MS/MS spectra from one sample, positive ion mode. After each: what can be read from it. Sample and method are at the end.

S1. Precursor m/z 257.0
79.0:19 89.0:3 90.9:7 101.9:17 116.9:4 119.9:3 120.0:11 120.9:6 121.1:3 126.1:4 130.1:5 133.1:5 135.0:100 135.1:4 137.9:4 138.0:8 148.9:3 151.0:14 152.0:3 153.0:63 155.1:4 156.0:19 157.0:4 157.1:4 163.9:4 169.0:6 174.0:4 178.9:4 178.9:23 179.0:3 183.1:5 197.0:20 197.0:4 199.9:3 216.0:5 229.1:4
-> Reads as inorganic or metal-containing ion. tR 144 s.

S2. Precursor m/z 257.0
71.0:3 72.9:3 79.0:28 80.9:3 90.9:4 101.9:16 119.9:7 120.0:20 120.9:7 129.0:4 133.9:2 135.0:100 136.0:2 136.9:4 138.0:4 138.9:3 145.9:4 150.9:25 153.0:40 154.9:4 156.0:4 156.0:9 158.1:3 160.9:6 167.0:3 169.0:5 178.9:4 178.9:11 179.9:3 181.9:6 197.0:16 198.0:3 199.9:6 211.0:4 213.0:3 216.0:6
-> Reads as inorganic or metal-containing ion. tR 149 s.

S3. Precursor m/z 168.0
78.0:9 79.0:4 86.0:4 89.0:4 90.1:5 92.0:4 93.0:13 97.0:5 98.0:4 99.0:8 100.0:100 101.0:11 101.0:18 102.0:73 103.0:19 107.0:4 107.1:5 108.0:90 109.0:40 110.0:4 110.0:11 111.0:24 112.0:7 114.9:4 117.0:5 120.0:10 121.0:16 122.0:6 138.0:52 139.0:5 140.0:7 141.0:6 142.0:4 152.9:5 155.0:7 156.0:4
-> Likely magnesium adduct ion: MgC5H8N2OS+. tR 151 s.

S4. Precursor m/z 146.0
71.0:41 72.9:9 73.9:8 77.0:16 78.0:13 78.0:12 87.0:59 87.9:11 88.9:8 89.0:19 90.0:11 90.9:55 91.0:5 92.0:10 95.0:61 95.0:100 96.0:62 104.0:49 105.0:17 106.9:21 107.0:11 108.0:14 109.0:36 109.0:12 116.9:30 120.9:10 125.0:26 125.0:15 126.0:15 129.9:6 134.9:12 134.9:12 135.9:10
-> Reads as inorganic or metal-containing ion. This scan alone may not settle the call. tR 152 s.

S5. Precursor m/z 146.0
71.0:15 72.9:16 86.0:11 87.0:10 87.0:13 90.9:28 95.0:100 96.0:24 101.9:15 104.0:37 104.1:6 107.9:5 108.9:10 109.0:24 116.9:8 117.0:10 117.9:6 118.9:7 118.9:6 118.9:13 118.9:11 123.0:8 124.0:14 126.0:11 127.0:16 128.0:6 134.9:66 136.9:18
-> Reads as inorganic or metal-containing ion. This scan alone may not settle the call. tR 153 s.

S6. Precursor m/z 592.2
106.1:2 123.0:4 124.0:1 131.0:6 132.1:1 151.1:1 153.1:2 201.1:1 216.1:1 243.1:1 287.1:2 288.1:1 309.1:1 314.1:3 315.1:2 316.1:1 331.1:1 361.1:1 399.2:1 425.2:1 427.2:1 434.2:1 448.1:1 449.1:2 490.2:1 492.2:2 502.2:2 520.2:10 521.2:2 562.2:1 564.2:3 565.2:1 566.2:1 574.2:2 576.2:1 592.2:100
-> Tentative composition C27H30NO14+. This scan alone may not settle the call. tR 161 s.

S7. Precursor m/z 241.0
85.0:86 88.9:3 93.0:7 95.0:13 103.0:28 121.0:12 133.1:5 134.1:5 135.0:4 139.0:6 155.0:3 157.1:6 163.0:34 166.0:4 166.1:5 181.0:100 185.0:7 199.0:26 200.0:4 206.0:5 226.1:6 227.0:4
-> Reads as inorganic or metal-containing ion. tR 166 s.

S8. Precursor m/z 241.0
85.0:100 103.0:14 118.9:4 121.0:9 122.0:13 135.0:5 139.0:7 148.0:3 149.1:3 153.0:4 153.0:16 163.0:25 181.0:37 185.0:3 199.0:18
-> Reads as inorganic or metal-containing ion. tR 172 s.

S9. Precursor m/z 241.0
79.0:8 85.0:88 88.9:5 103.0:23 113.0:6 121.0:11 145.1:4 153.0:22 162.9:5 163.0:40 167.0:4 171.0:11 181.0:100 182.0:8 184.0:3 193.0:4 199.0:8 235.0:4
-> Reads as inorganic or metal-containing ion. tR 176 s.

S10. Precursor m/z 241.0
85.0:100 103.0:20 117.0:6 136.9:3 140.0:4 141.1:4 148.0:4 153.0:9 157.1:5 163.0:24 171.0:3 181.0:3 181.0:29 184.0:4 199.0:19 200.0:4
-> Reads as inorganic or metal-containing ion. tR 178 s.

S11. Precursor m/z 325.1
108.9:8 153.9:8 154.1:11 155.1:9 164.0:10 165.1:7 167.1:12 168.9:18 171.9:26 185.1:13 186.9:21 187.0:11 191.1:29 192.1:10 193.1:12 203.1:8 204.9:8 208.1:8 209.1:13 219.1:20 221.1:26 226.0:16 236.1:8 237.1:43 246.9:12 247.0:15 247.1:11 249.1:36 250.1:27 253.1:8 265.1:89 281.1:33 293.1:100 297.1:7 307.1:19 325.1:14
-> Tentative composition C17H13N2O5+. tR 180 s.

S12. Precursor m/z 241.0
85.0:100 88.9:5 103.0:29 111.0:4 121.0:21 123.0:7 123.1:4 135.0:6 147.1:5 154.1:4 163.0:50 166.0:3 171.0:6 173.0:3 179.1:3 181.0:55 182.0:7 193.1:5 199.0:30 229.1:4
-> Reads as inorganic or metal-containing ion. tR 180 s.

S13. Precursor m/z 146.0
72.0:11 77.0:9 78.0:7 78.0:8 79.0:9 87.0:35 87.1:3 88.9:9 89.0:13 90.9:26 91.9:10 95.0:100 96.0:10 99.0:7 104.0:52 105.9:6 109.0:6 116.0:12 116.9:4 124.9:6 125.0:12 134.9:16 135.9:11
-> Reads as inorganic or metal-containing ion. This scan alone may not settle the call. tR 184 s.

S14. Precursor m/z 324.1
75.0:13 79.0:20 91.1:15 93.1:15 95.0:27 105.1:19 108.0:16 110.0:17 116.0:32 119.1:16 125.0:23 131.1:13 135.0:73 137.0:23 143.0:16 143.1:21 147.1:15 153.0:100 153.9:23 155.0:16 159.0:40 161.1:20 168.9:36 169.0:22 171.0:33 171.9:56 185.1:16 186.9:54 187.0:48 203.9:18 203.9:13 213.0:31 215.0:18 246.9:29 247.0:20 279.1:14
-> Tentative composition C17H19NNaO4+. This ion alone may not settle the call. tR 189 s.

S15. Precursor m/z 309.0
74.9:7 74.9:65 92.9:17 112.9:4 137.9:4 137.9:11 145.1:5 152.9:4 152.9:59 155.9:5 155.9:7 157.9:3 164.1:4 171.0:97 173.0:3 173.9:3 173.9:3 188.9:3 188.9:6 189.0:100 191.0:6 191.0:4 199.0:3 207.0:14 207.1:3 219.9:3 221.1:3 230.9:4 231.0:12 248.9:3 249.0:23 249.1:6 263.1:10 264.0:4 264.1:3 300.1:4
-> Reads as inorganic or metal-containing ion. tR 190 s.

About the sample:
Mass spectrometer: Maxis II HD Bruker q-TOF
Study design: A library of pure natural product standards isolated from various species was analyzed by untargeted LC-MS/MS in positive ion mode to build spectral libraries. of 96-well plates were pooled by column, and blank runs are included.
Run type: standard
Dataset: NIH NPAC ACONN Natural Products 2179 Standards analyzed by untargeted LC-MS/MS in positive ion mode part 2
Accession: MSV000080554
